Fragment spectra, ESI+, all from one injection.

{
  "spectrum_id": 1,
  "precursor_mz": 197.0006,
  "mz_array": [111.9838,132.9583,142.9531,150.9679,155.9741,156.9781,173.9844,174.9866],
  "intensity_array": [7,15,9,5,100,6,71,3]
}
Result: Likely inorganic or metal-containing ion. Estimated probability 0.80. tR 13.9 min.

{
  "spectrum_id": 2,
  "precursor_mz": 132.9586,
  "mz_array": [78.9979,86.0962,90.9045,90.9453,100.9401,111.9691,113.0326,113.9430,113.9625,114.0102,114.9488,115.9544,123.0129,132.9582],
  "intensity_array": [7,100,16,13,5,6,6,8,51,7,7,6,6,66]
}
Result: Reads as iron adduct ion (FeC2H5O3+). A better scan would help confirm this. Estimated probability 0.95. tR 13.9 min.

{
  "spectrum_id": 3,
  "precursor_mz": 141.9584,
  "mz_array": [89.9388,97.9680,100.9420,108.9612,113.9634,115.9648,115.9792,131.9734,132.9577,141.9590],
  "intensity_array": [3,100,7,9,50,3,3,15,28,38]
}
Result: Likely inorganic or metal-containing ion. Estimated probability 0.80. tR 13.9 min.

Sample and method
Organism: Mus musculus
Instrument: maXis
Study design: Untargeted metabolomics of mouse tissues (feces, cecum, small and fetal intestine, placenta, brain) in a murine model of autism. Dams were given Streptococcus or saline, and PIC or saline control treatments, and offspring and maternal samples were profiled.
Project: CalTech murine model autism study
